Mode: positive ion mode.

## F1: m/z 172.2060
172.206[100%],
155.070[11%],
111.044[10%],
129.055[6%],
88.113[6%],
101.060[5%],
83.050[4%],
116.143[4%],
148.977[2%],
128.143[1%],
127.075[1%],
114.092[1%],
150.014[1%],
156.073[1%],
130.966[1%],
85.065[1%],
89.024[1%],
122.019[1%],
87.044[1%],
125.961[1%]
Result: Tentative composition C11H26N+. This spectrum alone may not be enough to confirm it. RT 187 s.

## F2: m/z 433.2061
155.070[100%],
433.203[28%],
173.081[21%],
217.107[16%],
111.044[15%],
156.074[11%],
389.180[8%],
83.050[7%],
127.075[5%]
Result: Tentatively 1,4,7,14,17,20-hexaoxacyclohexacosane-8,13,21,26-tetrone, O=C1CCCCC(=O)OCCOCCOC(=O)CCCCC(=O)OCCOCCO1 (C20H32O10, [M+H]+). Likely class: Carboxylic acids and derivatives. Confidence 0.67. RT 187 s.
Ranked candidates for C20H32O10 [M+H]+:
0.67 1,4,7,14,17,20-hexaoxacyclohexacosane-8,13,21,26-tetrone, O=C1CCCCC(=O)OCCOCCOC(=O)CCCCC(=O)OCCOCCO1
0.33 something else
Fragment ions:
83.050: C5H7O+
111.044: C6H7O2+
127.075: C7H11O2+
217.107: C10H17O5+
389.180: C18H29O9+

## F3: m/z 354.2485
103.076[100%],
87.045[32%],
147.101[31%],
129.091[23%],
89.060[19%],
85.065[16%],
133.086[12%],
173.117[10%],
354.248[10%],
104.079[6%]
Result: C16H36NO7+; most likely C16H32O7 as [M+NH4]+. No structure assigned. Likely class: Organooxygen compounds. Confidence 0.88. RT 188 s.
Fragment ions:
85.065: C5H9O+
87.045: C4H7O2+
89.060: C4H9O2+
103.076: C5H11O2+
129.091: C7H13O2+
133.086: C6H13O3+
147.101: C7H15O3+
173.117: C9H17O3+
354.248: C16H36NO7+ precursor

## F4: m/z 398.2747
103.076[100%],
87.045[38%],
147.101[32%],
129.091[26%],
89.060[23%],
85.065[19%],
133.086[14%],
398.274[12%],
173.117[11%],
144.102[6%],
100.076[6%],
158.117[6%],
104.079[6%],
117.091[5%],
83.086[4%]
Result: Tentatively C=CCOCCOCCOCCOCCOCCOCCOCCOC (C18H36O8, [M+NH4]+). Likely class: Organooxygen compounds. Confidence 0.69. RT 192 s.
Ranked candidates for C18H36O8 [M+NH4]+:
0.69 C=CCOCCOCCOCCOCCOCCOCCOCCOC
0.31 something else
Fragment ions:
83.086: C6H11+
85.065: C5H9O+
87.045: C4H7O2+
89.060: C4H9O2+
103.076: C5H11O2+
117.091: C6H13O2+
129.091: C7H13O2+
133.086: C6H13O3+
147.101: C7H15O3+
158.117: C8H16NO2+
173.117: C9H17O3+
398.274: C18H40NO8+ precursor

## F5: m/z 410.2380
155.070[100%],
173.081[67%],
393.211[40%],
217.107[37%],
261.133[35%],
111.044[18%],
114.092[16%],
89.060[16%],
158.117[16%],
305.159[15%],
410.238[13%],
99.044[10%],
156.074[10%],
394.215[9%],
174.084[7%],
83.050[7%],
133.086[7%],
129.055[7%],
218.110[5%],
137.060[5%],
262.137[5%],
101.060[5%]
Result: C18H36NO9+; most likely C18H32O9 as [M+NH4]+. No structure assigned. Confidence 0.88. RT 193 s.
Ranked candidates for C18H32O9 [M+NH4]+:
0.12 O=C1CCCCC(=O)OCCOCCOCCOCCOCCOCCO1 (in silico)
0.88 something else
Fragment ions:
83.050: C5H7O+
89.060: C4H9O2+
99.044: C5H7O2+
101.060: C5H9O2+
111.044: C6H7O2+
129.055: C6H9O3+
133.086: C6H13O3+
137.060: C8H9O2+
158.117: C8H16NO2+
217.107: C10H17O5+
261.133: C12H21O6+
305.159: C14H25O7+
393.211: C18H33O9+
410.238: C18H36NO9+ precursor

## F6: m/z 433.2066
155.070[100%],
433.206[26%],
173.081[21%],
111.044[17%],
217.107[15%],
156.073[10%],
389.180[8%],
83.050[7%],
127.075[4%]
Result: Tentatively 1,4,7,14,17,20-hexaoxacyclohexacosane-8,13,21,26-tetrone, O=C1CCCCC(=O)OCCOCCOC(=O)CCCCC(=O)OCCOCCO1 (C20H32O10, [M+H]+). Likely class: Carboxylic acids and derivatives. Confidence 0.67. RT 199 s.
Ranked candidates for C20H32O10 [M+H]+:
0.67 1,4,7,14,17,20-hexaoxacyclohexacosane-8,13,21,26-tetrone, O=C1CCCCC(=O)OCCOCCOC(=O)CCCCC(=O)OCCOCCO1
0.33 something else
Fragment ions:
83.050: C5H7O+
111.044: C6H7O2+
127.075: C7H11O2+
217.107: C10H17O5+
389.180: C18H29O9+
433.206: C20H33O10+ precursor

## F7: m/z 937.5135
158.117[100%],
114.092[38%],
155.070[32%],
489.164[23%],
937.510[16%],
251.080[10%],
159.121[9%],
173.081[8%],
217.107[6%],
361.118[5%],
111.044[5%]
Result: Tentative composition C42H81O22+. Another ion of the same compound would help confirm this. Some main peaks are unassigned, so the spectrum may be mixed. RT 201 s.

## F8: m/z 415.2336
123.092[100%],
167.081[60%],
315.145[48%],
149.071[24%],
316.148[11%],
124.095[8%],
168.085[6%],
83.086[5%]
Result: Tentative composition C22H31N4O4+. Confidence 0.78. RT 202 s.
Fragment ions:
83.086: C6H11+
123.092: C7H11N2+
149.071: C8H9N2O+
167.081: C8H11N2O2+
315.145: C16H19N4O3+

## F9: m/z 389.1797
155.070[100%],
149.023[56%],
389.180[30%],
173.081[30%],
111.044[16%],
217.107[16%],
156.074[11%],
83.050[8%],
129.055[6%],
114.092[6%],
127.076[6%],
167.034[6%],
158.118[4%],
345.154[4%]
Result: Tentatively 1,4,7,14,17-pentaoxacyclotricosane-8,13,18,23-tetrone, O=C1CCCCC(=O)OCCOC(=O)CCCCC(=O)OCCOCCO1 (C18H28O9, [M+H]+). Confidence 0.65. RT 202 s.
Ranked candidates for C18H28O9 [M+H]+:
0.65 1,4,7,14,17-pentaoxacyclotricosane-8,13,18,23-tetrone, O=C1CCCCC(=O)OCCOC(=O)CCCCC(=O)OCCOCCO1
0.35 something else
Fragment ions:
83.050: C5H7O+
111.044: C6H7O2+
127.076: C7H11O2+
129.055: C6H9O3+
149.023: C8H5O3+
167.034: C8H7O4+
217.107: C10H17O5+
345.154: C16H25O8+
389.180: C18H29O9+ precursor

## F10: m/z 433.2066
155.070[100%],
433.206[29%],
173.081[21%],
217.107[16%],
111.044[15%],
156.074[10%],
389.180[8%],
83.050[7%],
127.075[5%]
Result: Tentatively 1,4,7,14,17,20-hexaoxacyclohexacosane-8,13,21,26-tetrone, O=C1CCCCC(=O)OCCOCCOC(=O)CCCCC(=O)OCCOCCO1 or a related isomer (C20H32O10, [M+H]+). Likely class: Carboxylic acids and derivatives. Confidence 0.52. RT 205 s.
Ranked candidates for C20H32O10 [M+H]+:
0.39 1,4,7,14,17,20-hexaoxacyclohexacosane-8,13,21,26-tetrone, O=C1CCCCC(=O)OCCOCCOC(=O)CCCCC(=O)OCCOCCO1
0.61 something else
Fragment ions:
83.050: C5H7O+
111.044: C6H7O2+
127.075: C7H11O2+
217.107: C10H17O5+
389.180: C18H29O9+
433.206: C20H33O10+ precursor

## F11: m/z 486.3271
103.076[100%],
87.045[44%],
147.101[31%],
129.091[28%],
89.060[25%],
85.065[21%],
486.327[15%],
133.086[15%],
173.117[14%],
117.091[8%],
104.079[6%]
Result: Tentatively C=CCOCCOCCOCCOCCOCCOCCOCCOCCOCCOC (C22H44O10, [M+NH4]+). Likely class: Organooxygen compounds. Confidence 0.61. RT 205 s.
Ranked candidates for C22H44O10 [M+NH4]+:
0.61 C=CCOCCOCCOCCOCCOCCOCCOCCOCCOCCOC
0.39 something else
Fragment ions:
85.065: C5H9O+
87.045: C4H7O2+
89.060: C4H9O2+
103.076: C5H11O2+
117.091: C6H13O2+
129.091: C7H13O2+
133.086: C6H13O3+
147.101: C7H15O3+
173.117: C9H17O3+
486.327: C22H48NO10+ precursor

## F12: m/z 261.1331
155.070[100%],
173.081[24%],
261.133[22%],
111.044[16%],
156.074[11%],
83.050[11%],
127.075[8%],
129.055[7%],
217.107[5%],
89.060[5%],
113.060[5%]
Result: Likely magnesium adduct ion: MgC12H19N3O2+. Confidence 0.65. RT 207 s.

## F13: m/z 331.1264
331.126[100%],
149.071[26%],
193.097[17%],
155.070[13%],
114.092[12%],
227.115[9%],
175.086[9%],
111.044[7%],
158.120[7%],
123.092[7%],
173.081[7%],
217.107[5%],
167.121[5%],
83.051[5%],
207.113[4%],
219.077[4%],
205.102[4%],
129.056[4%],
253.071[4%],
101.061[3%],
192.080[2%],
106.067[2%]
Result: C15H20N2NaO5+; most likely C15H20N2O5 as [M+Na]+. No structure assigned. Another ion of the same compound would help confirm this. Confidence 0.80. RT 208 s.
Fragment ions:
83.051: C5H7O+
101.061: C5H9O2+
106.067: C7H8N+
111.044: C6H7O2+
114.092: C6H12NO+
123.092: C7H11N2+
129.056: C6H9O3+
149.071: C8H9N2O+
227.115: C12H16N2NaO+
331.126: C15H20N2NaO5+ precursor

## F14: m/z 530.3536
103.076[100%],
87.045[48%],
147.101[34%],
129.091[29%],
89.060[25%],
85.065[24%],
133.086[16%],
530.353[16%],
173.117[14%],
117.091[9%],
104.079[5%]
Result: Tentatively C=CCOCCOCCOCCOCCOCCOCCOCCOCCOCCOCCOC (C24H48O11, [M+NH4]+). Likely class: Organooxygen compounds. Confidence 0.53. RT 209 s.
Ranked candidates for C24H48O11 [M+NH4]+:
0.53 C=CCOCCOCCOCCOCCOCCOCCOCCOCCOCCOCCOC
0.03 C=COCCCOCCOCCOCCOCCOCCOCCOCCOCCOCCOC
0.44 something else
Fragment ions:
85.065: C5H9O+
87.045: C4H7O2+
89.060: C4H9O2+
103.076: C5H11O2+
117.091: C6H13O2+
129.091: C7H13O2+
133.086: C6H13O3+
147.101: C7H15O3+
173.117: C9H17O3+
530.353: C24H52NO11+ precursor

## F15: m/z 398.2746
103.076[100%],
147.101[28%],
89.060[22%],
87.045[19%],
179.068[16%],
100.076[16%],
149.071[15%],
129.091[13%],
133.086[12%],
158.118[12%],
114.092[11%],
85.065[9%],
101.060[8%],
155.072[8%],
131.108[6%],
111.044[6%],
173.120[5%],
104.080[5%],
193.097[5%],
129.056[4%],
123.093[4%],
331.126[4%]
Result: Tentatively C=CCOCCOCCOCCOCCOCCOCCOCCOC (C18H36O8, [M+NH4]+). Likely class: Organooxygen compounds. Confidence 0.63. RT 213 s.
Ranked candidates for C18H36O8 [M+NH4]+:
0.63 C=CCOCCOCCOCCOCCOCCOCCOCCOC
0.37 something else
Fragment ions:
85.065: C5H9O+
87.045: C4H7O2+
89.060: C4H9O2+
101.060: C5H9O2+
103.076: C5H11O2+
111.044: C6H7O2+
129.056: C6H9O3+
129.091: C7H13O2+
131.108: C7H15O2+
133.086: C6H13O3+
147.101: C7H15O3+
158.118: C8H16NO2+

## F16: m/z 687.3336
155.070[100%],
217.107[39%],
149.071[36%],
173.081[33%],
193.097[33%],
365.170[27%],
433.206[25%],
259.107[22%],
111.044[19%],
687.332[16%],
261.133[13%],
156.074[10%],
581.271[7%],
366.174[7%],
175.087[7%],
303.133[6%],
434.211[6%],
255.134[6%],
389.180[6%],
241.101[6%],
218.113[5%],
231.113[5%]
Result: Tentative composition C32H51N2O14+. Confidence 0.85. RT 217 s.
Fragment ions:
111.044: C6H7O2+
149.071: C8H9N2O+
193.097: C10H13N2O2+
217.107: C10H17O5+
231.113: C13H15N2O2+
241.101: C19H13+
255.134: C12H19N2O4+
259.107: C14H15N2O3+
261.133: C12H21O6+
365.170: C18H25N2O6+
581.271: C28H41N2O11+
687.332: C32H51N2O14+ precursor

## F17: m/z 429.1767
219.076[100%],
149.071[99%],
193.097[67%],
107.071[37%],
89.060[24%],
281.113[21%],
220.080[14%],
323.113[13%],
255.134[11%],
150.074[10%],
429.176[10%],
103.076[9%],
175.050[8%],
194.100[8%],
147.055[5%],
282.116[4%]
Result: Tentative composition C21H25N4O6+. Confidence 0.56. RT 221 s.
Ranked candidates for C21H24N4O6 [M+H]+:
0.14 Cc1ccc(NC(=O)Nc2ccc(C)c(NC(=O)OCCOCCO)c2)cc1N=C=O (in silico)
0.86 something else
Fragment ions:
103.076: C5H11O2+
107.071: C4H11O3+
147.055: C8H7N2O+
149.071: C8H9N2O+
175.050: C9H7N2O2+
193.097: C10H13N2O2+
219.076: C11H11N2O3+
255.134: C12H19N2O4+
281.113: C13H17N2O5+
323.113: C17H15N4O3+
429.176: C21H25N4O6+ precursor

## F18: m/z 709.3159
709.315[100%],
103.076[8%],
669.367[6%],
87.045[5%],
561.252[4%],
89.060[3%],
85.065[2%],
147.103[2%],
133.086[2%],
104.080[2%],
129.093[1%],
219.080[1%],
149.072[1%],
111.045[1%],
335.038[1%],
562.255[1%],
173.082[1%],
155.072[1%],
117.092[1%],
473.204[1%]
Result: Tentative composition C32H50N2NaO14+. Another ion of the same compound would help confirm this. Confidence 0.83. RT 221 s.
Fragment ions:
85.065: C5H9O+
87.045: C4H7O2+
89.060: C4H9O2+
103.076: C5H11O2+
111.045: C6H7O2+
117.092: C6H13O2+
129.093: C7H13O2+
133.086: C6H13O3+
147.103: C7H15O3+
149.072: C8H9N2O+
709.315: C32H50N2NaO14+ precursor

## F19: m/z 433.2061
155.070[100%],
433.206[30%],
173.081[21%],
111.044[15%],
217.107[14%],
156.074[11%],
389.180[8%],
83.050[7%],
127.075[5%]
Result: Tentatively 1,4,7,14,17,20-hexaoxacyclohexacosane-8,13,21,26-tetrone, O=C1CCCCC(=O)OCCOCCOC(=O)CCCCC(=O)OCCOCCO1 (C20H32O10, [M+H]+). Likely class: Carboxylic acids and derivatives. Confidence 0.67. RT 222 s.
Ranked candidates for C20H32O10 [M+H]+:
0.67 1,4,7,14,17,20-hexaoxacyclohexacosane-8,13,21,26-tetrone, O=C1CCCCC(=O)OCCOCCOC(=O)CCCCC(=O)OCCOCCO1
0.33 something else
Fragment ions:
83.050: C5H7O+
111.044: C6H7O2+
127.075: C7H11O2+
217.107: C10H17O5+
389.180: C18H29O9+
433.206: C20H33O10+ precursor

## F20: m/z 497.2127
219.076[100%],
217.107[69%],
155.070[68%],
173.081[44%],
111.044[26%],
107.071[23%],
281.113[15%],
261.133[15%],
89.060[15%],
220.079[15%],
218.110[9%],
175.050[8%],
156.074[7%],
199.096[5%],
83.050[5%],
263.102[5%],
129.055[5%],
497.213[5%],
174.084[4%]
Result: Likely magnesium adduct ion: MgC17H37N4O9S+. Confidence 0.82. RT 222 s.

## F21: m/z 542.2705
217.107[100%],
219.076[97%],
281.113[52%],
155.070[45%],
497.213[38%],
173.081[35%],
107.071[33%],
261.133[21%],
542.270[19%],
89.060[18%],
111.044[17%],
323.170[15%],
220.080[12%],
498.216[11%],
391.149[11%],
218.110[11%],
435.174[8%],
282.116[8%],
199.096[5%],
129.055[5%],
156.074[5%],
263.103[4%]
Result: Precursor loses C2H7N to 497.213. By mass alone: 107.071 C4H11O3+, 89.060 C4H9O2+. No formula scored well. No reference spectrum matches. RT 222 s.

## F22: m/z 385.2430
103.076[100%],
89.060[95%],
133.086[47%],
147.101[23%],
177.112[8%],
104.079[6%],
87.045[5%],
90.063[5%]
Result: Tentatively COCCOCCOCCOCCOCCOCCOCCOCCO (C17H36O9, [M+H]+). Likely class: Organooxygen compounds. Confidence 0.53. RT 222 s.
Ranked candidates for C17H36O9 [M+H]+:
0.53 COCCOCCOCCOCCOCCOCCOCCOCCO
0.47 something else
Fragment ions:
87.045: C4H7O2+
89.060: C4H9O2+
103.076: C5H11O2+
133.086: C6H13O3+
147.101: C7H15O3+
177.112: C8H17O4+

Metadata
Sample origin: Homo sapiens
Mass spectrometer: Q Exactive
Preparation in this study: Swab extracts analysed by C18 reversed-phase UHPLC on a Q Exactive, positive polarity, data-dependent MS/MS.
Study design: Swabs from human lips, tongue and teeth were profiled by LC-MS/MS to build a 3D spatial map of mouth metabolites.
Method: C18 RP-UHPLC, Q Exactive, positive mode
Material: mouth swab
Title: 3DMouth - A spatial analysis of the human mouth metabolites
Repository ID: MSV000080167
